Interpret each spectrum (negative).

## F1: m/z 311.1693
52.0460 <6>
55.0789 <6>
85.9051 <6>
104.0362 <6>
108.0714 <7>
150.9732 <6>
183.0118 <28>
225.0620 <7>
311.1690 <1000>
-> Tentatively C11-LAS, CCCCCCC(CCCC)c1ccc(S(=O)(=O)O)cc1 or a related isomer (C17H28O3S, [M-H]-).

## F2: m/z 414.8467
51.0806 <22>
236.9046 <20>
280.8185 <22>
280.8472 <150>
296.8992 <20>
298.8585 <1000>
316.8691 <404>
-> Likely inorganic or metal-containing ion. (p = 0.80).

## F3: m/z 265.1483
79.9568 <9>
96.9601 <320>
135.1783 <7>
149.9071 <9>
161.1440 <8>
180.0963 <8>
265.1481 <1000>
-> Likely formula C12H26O4S ([M-H]-, ion C12H25O4S-). Class: Organic sulfuric acids and derivatives. (p = 0.71).
Ranked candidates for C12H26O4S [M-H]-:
  Dodecyl sulfate, CCCCCCCCCCCCOS(=O)(=O)O 29%
  dodecan-6-yl hydrogen sulfate, CCCCCCC(CCCCC)OS(=O)(=O)O 4%
  dodecan-5-yl hydrogen sulfate, CCCCCCCC(CCCC)OS(=O)(=O)O 4%
  2-methylundecyl hydrogen sulfate, CCCCCCCCCC(C)COS(=O)(=O)O 3%
  none of these 60%
Peak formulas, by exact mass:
  265.1481 C12H25O4S- (precursor)
  96.9601 HO4S- (loss of C12H24)

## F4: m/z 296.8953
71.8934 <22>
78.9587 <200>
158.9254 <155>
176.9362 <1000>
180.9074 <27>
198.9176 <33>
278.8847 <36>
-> Likely inorganic or metal-containing ion. (p = 0.80).

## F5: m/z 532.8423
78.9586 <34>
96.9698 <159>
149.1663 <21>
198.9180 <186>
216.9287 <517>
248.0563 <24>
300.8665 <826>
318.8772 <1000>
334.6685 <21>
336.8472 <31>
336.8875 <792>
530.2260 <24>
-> Likely inorganic or metal-containing ion. (p = 0.80).

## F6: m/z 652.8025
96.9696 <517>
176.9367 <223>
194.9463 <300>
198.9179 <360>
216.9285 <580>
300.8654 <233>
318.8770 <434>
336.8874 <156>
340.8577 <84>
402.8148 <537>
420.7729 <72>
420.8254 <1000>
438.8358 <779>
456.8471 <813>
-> Likely inorganic or metal-containing ion. (p = 0.80).

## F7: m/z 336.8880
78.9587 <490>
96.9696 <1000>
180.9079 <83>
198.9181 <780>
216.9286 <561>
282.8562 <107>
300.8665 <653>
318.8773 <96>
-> Likely inorganic or metal-containing ion. (p = 0.80).

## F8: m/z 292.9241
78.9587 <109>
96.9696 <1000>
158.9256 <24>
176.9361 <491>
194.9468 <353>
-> Likely inorganic or metal-containing ion. (p = 0.80).

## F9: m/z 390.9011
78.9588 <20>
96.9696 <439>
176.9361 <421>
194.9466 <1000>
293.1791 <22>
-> Likely inorganic or metal-containing ion. (p = 0.80).

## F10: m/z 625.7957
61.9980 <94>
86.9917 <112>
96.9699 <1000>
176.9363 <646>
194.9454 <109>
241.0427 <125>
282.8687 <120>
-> Likely inorganic or metal-containing ion. (p = 0.80).

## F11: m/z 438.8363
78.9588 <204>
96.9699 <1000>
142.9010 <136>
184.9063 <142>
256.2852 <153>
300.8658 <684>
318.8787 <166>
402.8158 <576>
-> Likely inorganic or metal-containing ion. (p = 0.80).

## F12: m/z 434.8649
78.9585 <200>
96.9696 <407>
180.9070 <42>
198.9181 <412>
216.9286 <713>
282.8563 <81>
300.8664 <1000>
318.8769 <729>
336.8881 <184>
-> Likely inorganic or metal-containing ion. (p = 0.80).

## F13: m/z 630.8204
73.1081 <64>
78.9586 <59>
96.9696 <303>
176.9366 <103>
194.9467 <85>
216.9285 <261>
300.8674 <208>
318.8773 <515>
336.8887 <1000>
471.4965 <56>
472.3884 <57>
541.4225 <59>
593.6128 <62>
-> Likely inorganic or metal-containing ion. (p = 0.80).

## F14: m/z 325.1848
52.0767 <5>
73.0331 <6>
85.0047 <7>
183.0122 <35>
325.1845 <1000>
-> Tentative composition C18H29O3S-. (p = 0.51).
Ranked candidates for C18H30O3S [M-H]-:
  Dodecylbenzenesulfonic acid, CCCCCCCCCCCCc1ccc(S(=O)(=O)O)cc1 30%
  none of these 70%
Peak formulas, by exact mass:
  325.1845 C18H29O3S- (precursor)
  183.0122 C8H7O3S- (loss of C10H22)

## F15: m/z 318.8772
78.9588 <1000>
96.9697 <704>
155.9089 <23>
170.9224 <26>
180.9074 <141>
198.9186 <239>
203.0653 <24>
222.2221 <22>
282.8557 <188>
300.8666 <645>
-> Likely inorganic or metal-containing ion. (p = 0.80).

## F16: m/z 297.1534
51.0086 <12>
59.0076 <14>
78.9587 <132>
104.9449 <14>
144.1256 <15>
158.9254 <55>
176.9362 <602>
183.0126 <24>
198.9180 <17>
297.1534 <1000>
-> Likely inorganic or metal-containing ion. (p = 0.80).

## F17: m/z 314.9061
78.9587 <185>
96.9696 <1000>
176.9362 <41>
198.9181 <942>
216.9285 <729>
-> Likely inorganic or metal-containing ion. (p = 0.80).

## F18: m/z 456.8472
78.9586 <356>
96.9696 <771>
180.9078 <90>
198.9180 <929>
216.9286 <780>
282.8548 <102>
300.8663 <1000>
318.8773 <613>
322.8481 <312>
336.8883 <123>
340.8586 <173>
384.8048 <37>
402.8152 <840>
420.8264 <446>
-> Likely inorganic or metal-containing ion. (p = 0.80).

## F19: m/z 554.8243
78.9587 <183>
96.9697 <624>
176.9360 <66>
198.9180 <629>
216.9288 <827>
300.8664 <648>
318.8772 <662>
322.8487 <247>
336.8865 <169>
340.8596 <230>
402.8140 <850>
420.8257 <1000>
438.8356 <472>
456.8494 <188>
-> Likely inorganic or metal-containing ion. (p = 0.80).

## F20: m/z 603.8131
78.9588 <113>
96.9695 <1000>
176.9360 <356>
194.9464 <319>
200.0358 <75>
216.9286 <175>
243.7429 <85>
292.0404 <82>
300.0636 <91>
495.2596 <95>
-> Likely inorganic or metal-containing ion. (p = 0.80).

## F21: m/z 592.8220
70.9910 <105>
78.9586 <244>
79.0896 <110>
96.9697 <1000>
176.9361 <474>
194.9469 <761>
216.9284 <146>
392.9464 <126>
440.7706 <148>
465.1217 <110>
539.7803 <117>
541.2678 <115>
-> Likely inorganic or metal-containing ion. (p = 0.80).

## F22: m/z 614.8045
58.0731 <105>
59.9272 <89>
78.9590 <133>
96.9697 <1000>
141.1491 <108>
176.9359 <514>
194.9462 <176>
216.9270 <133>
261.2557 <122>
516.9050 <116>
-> Likely inorganic or metal-containing ion. (p = 0.80).

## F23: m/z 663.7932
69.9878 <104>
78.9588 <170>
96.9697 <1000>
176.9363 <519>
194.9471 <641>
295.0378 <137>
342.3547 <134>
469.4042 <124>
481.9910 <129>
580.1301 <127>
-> Likely inorganic or metal-containing ion. (p = 0.80).

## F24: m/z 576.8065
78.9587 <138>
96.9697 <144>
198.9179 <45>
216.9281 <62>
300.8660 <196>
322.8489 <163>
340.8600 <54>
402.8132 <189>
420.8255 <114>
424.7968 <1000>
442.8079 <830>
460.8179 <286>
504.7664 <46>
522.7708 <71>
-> Likely inorganic or metal-containing ion. (p = 0.80).

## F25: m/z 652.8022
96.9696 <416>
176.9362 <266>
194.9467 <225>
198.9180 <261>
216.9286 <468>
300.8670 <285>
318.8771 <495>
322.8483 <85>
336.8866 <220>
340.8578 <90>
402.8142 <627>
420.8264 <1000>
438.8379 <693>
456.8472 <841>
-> Likely inorganic or metal-containing ion. (p = 0.80).

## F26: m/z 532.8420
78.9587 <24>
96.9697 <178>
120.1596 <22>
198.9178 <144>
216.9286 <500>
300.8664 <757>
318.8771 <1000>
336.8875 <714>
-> Likely inorganic or metal-containing ion. (p = 0.80).

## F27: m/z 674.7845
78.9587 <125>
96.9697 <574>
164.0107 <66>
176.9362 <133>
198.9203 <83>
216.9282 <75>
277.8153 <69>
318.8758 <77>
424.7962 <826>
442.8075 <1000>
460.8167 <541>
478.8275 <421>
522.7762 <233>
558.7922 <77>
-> Likely inorganic or metal-containing ion. (p = 0.80).

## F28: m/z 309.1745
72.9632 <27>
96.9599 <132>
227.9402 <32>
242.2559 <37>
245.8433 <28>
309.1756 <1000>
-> Formula candidates: C14H29O5S- 0.10.

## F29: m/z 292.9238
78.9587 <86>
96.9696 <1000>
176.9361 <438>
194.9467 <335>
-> Likely inorganic or metal-containing ion. (p = 0.80).

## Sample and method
Organism: Homo sapiens
Mass spectrometer: Thermo Q Exactive Orbitrap
Study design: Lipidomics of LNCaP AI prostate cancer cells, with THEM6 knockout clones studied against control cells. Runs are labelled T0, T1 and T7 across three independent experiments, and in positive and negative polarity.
Material: LNCaP AI cells
Method: negative polarity, reversed-phase C18
Strain: LNCaP AI
Extract: butanol-methanol (1:1)
Sample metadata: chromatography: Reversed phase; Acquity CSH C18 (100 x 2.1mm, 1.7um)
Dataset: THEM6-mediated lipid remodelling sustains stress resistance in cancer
